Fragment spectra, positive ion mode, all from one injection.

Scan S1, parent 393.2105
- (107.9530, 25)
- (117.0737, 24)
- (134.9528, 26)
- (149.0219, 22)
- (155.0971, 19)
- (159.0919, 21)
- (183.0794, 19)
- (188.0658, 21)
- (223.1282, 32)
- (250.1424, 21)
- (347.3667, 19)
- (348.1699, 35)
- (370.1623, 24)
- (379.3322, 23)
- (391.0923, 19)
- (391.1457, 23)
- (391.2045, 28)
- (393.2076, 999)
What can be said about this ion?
Best ion formula, uncertain: C16H34NaO9+. This ion alone may not settle the call. Eluted at 0.7 min.

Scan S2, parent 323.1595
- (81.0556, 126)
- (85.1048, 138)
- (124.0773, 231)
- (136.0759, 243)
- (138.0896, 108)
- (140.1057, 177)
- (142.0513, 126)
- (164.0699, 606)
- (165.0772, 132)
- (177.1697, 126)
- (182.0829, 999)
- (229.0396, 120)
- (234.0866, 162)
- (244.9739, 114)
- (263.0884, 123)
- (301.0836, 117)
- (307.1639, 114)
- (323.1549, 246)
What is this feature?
Best ion formula, uncertain: C16H23N2O5+. This scan alone may not settle the call. Eluted at 1.8 min.

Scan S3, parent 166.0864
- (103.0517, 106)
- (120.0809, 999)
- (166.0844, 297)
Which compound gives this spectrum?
[M+H]+ of C9H11NO2, probably Phenylalanine, NC(Cc1ccccc1)C(=O)O. Likely class: Carboxylic acids and derivatives. This scan alone may not settle the call. Eluted at 0.6 min.
Assigned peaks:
  166.0844: C9H12NO2+ (precursor)
  120.0809: C8H10N+ phenylalanine immonium
Possible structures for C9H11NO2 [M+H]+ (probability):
  Phenylalanine, NC(Cc1ccccc1)C(=O)O 0.85
  other 0.15

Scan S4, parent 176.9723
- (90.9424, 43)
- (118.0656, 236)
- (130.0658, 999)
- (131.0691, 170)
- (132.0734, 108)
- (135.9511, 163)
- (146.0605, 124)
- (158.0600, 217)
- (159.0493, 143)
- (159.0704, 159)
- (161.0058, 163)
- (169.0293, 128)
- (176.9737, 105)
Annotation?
Unassigned. Eluted at 2.3 min.

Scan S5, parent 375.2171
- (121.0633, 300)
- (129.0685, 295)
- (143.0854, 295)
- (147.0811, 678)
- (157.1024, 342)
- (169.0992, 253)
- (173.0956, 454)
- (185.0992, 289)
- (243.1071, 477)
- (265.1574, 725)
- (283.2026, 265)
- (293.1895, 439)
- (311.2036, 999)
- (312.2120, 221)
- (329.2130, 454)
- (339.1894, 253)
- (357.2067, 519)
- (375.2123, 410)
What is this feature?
Likely formula C22H30O5 ([M+H]+, ion C22H31O5+). Eluted at 2.8 min.

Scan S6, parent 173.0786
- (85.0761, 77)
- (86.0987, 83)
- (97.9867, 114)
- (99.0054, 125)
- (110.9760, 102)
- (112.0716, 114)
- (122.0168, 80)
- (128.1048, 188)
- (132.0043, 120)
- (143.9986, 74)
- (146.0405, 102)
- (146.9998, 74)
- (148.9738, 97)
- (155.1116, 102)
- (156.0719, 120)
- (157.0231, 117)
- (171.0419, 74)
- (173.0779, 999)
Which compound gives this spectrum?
Best ion formula, uncertain: C6H14NaO4+. This spectrum alone may not be enough to confirm it. Eluted at 0.7 min.

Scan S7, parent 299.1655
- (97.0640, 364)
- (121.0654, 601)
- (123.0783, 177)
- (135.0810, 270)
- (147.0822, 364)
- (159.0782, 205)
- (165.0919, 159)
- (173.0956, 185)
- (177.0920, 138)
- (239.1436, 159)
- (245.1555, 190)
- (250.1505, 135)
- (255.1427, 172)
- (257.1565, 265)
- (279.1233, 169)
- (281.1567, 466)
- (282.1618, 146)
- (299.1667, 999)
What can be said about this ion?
Losses from the precursor: C2H4O2 to 239.1436. Small ions: 135.0810 C9H11O+, 121.0654 C8H9O+. Eluted at 2.6 min.

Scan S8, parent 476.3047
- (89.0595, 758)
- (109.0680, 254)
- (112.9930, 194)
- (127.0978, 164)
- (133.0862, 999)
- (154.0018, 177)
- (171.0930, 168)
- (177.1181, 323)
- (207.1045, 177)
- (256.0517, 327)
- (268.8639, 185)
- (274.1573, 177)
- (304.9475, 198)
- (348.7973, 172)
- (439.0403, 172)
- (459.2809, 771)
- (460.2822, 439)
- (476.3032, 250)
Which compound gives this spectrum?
[M+NH4]+ of C20H42O11, probably decaethylene glycol, OCCOCCOCCOCCOCCOCCOCCOCCOCCOCCO. Much of the strong signal is not assigned to this ion. Eluted at 1.9 min.

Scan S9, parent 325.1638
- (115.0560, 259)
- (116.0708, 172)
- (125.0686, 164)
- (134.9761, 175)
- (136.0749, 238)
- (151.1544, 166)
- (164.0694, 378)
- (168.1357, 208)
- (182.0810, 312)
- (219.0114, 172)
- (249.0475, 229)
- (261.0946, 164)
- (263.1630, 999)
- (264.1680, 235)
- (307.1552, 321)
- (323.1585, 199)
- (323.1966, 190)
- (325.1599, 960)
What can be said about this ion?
The ion is C15H26NaO6+. This ion alone may not settle the call. Much of the strong signal is not assigned to this ion. Eluted at 2.4 min.

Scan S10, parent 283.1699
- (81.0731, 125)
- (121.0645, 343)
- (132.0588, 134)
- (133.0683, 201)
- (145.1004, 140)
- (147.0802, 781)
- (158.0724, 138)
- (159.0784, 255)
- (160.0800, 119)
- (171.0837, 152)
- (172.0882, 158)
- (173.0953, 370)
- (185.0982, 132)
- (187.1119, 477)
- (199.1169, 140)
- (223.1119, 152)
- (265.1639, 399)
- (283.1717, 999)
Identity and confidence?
Small ions: 145.1004 C11H13+. Eluted at 2.7 min.

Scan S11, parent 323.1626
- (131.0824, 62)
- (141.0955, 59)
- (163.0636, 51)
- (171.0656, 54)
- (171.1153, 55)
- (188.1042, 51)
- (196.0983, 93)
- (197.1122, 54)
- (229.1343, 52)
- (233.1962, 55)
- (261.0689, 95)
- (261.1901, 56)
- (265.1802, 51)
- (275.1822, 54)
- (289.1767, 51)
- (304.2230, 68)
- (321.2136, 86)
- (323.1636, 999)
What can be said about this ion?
The ion is C19H24NaO3+. This ion alone may not settle the call. Eluted at 2.7 min.

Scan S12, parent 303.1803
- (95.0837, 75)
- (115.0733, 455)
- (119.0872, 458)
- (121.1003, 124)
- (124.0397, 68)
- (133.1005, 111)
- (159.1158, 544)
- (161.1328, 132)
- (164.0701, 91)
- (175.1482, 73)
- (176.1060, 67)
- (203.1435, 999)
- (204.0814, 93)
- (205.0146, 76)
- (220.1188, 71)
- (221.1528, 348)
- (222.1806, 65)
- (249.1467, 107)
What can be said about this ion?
Likely formula C15H26O6 ([M+H]+, ion C15H27O6+). Eluted at 2.4 min.
Assigned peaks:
  221.1528: C14H21O2+ loss of CH6O4
  203.1435: C14H19O+
  175.1482: C13H19+
  161.1328: C12H17+
  159.1158: C12H15+
  133.1005: C10H13+
  121.1003: C9H13+

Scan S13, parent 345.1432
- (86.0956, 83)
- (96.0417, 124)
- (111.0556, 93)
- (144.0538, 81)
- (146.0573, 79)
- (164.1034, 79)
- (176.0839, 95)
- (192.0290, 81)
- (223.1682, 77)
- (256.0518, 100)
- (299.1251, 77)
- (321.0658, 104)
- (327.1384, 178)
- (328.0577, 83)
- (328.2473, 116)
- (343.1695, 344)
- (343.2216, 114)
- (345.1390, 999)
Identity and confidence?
Small ions: 111.0556 C5H7N2O+, 86.0956 C5H12N+. Eluted at 2.1 min.

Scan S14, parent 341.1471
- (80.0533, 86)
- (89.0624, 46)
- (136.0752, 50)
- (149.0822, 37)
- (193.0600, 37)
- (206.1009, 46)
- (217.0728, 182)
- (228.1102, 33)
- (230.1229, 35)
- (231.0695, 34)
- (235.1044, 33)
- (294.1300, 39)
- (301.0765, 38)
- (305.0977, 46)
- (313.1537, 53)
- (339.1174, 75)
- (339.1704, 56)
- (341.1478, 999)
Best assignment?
The ion is C17H22N2NaO4+. This ion alone may not settle the call. Eluted at 2.6 min.

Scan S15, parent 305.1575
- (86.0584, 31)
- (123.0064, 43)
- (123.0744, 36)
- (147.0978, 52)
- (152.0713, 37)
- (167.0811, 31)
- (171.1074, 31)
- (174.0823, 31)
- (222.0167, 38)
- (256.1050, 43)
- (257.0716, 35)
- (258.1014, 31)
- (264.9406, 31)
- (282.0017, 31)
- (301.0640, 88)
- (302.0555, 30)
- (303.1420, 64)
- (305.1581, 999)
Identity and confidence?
The ion is C12H26NaO7+. This ion alone may not settle the call. Eluted at 0.5 min.

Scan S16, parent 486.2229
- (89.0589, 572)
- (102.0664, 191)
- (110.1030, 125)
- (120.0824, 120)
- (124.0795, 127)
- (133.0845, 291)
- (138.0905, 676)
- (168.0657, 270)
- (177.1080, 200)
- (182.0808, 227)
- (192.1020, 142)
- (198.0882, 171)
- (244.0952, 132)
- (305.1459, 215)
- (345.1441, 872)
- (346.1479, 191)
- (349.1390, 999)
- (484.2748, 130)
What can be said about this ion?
Small ions: 168.0657 C8H10NO3+, 89.0589 C4H9O2+. Eluted at 2.7 min.

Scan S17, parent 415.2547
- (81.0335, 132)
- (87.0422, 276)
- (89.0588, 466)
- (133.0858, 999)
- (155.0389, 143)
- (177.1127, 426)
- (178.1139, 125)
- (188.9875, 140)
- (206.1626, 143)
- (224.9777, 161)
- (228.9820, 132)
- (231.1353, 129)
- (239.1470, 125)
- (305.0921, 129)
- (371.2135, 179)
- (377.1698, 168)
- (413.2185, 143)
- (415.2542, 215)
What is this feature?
[M+H]+ of C18H38O10, probably Nonaethylene glycol, OCCOCCOCCOCCOCCOCCOCCOCCOCCO. Much of the strong signal is not assigned to this ion. Eluted at 1.7 min.

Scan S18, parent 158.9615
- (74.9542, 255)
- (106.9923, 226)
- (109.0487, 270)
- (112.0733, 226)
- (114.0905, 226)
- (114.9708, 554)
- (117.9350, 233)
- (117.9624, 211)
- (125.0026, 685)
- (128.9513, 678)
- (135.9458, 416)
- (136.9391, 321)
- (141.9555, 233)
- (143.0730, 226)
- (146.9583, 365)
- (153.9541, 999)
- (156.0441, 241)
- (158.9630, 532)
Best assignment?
Losses from the precursor: CH2O to 128.9513, CO2 to 114.9708. Eluted at 0.9 min.

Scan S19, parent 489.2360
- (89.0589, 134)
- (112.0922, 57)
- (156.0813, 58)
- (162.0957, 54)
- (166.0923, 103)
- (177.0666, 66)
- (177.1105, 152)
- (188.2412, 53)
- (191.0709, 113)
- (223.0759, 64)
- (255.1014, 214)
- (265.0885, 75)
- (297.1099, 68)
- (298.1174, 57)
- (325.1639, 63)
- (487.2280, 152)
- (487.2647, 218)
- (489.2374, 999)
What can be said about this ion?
Small ions: 156.0813 C11H10N+, 89.0589 C4H9O2+. Eluted at 2.5 min.

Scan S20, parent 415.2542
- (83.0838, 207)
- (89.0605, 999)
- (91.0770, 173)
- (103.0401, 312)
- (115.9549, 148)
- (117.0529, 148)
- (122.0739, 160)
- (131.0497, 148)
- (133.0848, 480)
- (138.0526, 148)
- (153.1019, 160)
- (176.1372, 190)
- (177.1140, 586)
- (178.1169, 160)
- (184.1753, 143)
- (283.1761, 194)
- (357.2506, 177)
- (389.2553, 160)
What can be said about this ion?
[M+H]+ of C18H38O10; best candidate, uncertain: Nonaethylene glycol, OCCOCCOCCOCCOCCOCCOCCOCCOCCO. Much of the strong signal is not assigned to this ion. Eluted at 1.2 min.

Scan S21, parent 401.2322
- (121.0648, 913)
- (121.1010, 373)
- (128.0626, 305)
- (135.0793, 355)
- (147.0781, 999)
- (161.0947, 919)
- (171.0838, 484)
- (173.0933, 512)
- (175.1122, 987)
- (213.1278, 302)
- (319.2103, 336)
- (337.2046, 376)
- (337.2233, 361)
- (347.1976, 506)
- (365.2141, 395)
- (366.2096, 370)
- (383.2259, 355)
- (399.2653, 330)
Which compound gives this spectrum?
Likely formula C24H32O5 ([M+H]+, ion C24H33O5+). Eluted at 2.9 min.

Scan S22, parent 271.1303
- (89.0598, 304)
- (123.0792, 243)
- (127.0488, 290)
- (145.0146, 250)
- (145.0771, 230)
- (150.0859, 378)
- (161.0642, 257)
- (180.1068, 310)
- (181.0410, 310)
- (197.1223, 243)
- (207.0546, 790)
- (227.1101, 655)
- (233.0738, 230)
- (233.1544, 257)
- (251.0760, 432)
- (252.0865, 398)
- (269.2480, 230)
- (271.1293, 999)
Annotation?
Small ions: 89.0598 C4H9O2+. Eluted at 2.3 min.

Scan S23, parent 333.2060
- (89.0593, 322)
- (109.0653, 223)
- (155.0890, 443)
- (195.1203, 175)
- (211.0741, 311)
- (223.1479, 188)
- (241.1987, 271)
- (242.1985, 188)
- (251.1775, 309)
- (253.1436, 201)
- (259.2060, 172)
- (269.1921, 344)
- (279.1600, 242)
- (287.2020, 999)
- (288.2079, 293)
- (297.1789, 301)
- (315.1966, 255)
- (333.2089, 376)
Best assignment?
Likely formula C20H28O4 ([M+H]+, ion C20H29O4+). Much of the strong signal is not assigned to this ion. Eluted at 2.6 min.

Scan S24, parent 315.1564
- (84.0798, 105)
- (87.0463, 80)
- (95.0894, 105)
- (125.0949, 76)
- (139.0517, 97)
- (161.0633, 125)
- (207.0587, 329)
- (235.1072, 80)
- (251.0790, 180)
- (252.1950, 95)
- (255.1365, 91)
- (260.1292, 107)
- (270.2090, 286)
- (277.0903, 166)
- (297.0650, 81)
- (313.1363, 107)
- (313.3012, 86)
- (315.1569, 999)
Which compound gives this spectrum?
Small ions: 84.0798 C5H10N+. Eluted at 2.4 min.

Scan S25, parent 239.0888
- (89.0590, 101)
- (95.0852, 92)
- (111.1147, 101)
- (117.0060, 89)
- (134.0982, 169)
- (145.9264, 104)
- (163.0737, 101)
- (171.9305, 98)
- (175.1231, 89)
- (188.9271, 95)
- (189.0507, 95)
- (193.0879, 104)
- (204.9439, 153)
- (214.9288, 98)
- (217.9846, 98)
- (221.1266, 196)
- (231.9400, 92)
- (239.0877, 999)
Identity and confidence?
Best ion formula, uncertain: C10H16NaO5+. This ion alone may not settle the call. Eluted at 1.0 min.

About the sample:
Organism: Homo sapiens
Acquired on: maXis
Study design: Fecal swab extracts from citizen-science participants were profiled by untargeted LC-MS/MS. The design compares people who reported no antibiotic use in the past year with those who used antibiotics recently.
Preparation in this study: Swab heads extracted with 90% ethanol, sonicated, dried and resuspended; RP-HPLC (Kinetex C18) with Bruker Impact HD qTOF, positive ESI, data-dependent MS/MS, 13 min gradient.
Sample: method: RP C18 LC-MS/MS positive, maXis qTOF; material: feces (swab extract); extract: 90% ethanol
Title: AMG 500 antibiotics 09222016
Repository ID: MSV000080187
